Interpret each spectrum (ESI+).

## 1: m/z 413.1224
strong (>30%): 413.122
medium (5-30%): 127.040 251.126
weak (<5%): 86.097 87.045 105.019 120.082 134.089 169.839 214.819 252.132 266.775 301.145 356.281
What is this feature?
By mass alone: 105.019 C3H5O4+, 87.045 C4H7O2+, 86.097 C5H12N+. No confident formula. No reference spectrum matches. Retention 2.8 min.

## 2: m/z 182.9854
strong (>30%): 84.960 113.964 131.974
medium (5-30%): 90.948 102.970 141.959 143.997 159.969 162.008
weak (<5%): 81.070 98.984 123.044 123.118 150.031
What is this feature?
Reads as inorganic or metal-containing ion. Retention 2.8 min.

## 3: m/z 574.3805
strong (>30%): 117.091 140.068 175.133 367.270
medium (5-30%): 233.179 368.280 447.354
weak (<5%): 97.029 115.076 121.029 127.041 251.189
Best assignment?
Ion formula probably C26H56NO12+. This ion alone may not settle the call. Retention 2.8 min.

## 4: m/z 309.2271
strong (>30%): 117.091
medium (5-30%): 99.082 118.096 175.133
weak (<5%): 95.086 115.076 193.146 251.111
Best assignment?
Likely formula C15H32O6 ([M+H]+, ion C15H33O6+). This scan alone may not settle the call. Retention 2.8 min.
Possible structures for C15H32O6 [M+H]+ (probability): PPG (5), CC(O)COC(C)COC(C)COC(C)COC(C)CO 20% | OCCCOCCCOCCCOCCCOCCCO 7% | CC(O)COCC(C)OC(C)COCC(C)OC(C)CO 3% | not listed 70%

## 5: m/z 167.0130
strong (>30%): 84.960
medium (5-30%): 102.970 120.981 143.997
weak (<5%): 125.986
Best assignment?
Reads as inorganic or metal-containing ion. Retention 2.8 min.

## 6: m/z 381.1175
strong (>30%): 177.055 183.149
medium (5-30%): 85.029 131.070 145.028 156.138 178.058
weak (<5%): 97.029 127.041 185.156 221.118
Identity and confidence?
Ion formula probably C18H21O9+. Retention 2.8 min.

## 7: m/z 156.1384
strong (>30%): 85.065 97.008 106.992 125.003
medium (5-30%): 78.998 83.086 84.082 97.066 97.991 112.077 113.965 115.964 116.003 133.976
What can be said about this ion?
Ion formula probably C9H18NO+. May be an in-source fragment. Some main peaks are unassigned, so the spectrum may be mixed. Retention 2.9 min.

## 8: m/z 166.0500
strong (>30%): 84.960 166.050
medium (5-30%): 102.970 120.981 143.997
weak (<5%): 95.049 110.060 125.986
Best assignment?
Reads as calcium adduct ion (CaC2H12N3O3+). Retention 2.9 min.

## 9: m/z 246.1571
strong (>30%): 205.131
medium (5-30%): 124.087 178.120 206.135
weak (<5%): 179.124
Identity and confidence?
Ion formula probably C12H21N3NaO+. This ion alone may not settle the call. Retention 2.9 min.

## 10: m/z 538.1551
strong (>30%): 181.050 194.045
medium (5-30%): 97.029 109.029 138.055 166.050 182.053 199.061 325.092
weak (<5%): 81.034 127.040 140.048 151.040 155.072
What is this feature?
Likely formula C24H27NO13 ([M+H]+, ion C24H28NO13+). Retention 2.9 min.

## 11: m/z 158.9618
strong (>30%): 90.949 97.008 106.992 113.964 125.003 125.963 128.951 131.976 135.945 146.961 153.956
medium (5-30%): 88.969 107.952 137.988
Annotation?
Reads as inorganic or metal-containing ion. Retention 2.9 min.

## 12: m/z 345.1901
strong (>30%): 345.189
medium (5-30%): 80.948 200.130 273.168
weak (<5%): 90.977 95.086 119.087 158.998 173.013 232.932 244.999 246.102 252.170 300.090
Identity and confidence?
Composition C15H30NaO7+; not identified further. This scan alone may not settle the call. Retention 2.9 min.

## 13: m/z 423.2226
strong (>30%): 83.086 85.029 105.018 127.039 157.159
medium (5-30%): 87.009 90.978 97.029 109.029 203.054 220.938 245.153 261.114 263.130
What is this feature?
Ion formula probably C19H35O10+. This ion alone may not settle the call. Retention 2.9 min.

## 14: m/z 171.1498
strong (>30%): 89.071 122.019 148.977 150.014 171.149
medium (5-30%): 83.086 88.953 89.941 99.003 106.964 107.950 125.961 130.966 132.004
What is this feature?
Ion formula probably C9H19N2O+. This spectrum alone may not be enough to confirm it. Some main peaks are unassigned, so the spectrum may be mixed. Retention 2.9 min.

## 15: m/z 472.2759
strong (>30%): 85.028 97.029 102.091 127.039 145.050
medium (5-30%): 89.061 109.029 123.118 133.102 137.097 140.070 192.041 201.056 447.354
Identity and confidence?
Ion formula probably C20H42NO11+. Retention 2.9 min.

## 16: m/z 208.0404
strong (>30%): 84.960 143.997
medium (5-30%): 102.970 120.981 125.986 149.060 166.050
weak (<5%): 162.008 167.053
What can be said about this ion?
Reads as calcium adduct ion (CaC7H10N3O2+). Retention 3.0 min.

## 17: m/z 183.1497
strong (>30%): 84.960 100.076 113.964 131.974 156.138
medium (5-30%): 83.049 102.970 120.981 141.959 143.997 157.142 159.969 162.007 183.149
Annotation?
Precursor loses HCN to 156.138. Composition C10H19N2O+; not identified further. This scan alone may not settle the call. Some main peaks are unassigned, so the spectrum may be mixed. Retention 3.0 min.

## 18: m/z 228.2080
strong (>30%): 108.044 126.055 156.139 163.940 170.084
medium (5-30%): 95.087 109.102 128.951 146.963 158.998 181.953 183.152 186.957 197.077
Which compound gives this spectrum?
Ion formula probably C12H26N3O+. This scan alone may not settle the call. Retention 3.0 min.

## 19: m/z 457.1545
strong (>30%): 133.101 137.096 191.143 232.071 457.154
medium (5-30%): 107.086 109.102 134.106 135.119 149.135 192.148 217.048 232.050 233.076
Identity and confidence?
By mass alone: 137.096 C9H13O+, 133.101 C10H13+, 107.086 C8H11+. No confident formula. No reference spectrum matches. Retention 3.0 min.

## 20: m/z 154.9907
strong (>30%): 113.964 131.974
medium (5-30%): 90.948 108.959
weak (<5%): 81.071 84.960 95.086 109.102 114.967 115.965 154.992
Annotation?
Reads as inorganic or metal-containing ion. Retention 3.0 min.

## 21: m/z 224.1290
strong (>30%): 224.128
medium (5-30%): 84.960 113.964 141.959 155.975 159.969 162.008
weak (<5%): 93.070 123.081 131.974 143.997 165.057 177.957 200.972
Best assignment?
Ion formula probably C12H18NO3+. This spectrum alone may not be enough to confirm it. Retention 3.0 min.

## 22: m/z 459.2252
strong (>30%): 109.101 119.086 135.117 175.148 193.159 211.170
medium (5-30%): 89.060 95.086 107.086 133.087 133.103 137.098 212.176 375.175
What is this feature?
Tentatively CC1=CC(=O)CC(C)(C)C1CCC(C)OC1OC(COC(=O)CC(=O)O)C(O)C(O)C1O or a related isomer (C22H34O10, [M+H]+). Class: Fatty Acyls. Retention 3.0 min.
Possible structures for C22H34O10 [M+H]+ (probability): CC1=CC(=O)CC(C)(C)C1CCC(C)OC1OC(COC(=O)CC(=O)O)C(O)C(O)C1O 68% | not listed 32%

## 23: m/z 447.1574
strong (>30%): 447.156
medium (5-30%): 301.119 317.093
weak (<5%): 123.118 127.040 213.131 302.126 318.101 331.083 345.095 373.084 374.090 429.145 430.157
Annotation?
Likely formula C20H28N2O6S ([M+Na]+, ion C20H28N2NaO6S+). This scan alone may not settle the call. Retention 3.0 min.

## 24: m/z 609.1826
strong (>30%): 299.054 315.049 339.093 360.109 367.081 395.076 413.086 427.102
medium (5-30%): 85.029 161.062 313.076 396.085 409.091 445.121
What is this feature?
Composition C28H33O15+; not identified further. Retention 3.0 min.

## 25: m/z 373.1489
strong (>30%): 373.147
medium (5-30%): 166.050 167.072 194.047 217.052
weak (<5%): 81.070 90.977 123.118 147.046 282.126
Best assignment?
Ion formula probably C15H26NaO9+. This ion alone may not settle the call. Retention 3.0 min.

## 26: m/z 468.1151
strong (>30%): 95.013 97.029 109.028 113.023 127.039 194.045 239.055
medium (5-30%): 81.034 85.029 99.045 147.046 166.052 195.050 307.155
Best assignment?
Ion formula probably C20H22NO12+. Retention 3.0 min.
Possible structures for C20H21NO12 [M+H]+ (probability): COc1ccc2c(c1)OC(OC1OC(COC(=O)c3ccco3)C(O)C(O)C1O)C(=O)N2O (in silico) 14% | not listed 86%

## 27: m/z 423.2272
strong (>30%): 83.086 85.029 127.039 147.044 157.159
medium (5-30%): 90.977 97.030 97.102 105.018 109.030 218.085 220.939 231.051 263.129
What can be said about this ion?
By mass alone: 157.159 C10H21O+, 85.029 C4H5O2+, 83.086 C6H11+. No confident formula. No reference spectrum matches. Retention 3.0 min.

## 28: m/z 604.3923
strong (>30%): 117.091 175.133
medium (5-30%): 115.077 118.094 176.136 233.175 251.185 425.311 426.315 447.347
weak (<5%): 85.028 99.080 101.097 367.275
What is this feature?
Likely formula C27H54O13 ([M+NH4]+, ion C27H58NO13+). Retention 3.0 min.
Possible structures for C27H54O13 [M+NH4]+ (probability): CC(O)COC(C)COC(C)COC(C)COC(C)COC(C)COC(C)COC1OC(CO)C(O)C(O)C1O (in silico) 14% | CC(CO)OCC(C)OCC(C)OCC(C)OCC(C)OCC(C)OCC(C)OC1OC(CO)C(O)C(O)C1O (in silico) 4% | not listed 82%

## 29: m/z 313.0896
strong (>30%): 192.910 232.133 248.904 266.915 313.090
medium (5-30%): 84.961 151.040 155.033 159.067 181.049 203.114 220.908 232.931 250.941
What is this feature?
Composition C12H18NaO8+; not identified further. This scan alone may not settle the call. Some main peaks are unassigned, so the spectrum may be mixed. Retention 3.1 min.

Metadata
Source: Zea mays with Bacillus subtilis
Instrument: Q-Exactive
Preparation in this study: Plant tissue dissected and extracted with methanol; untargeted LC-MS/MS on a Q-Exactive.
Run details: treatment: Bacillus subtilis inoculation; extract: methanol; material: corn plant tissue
Study: Corn-Bacillus Interaction V
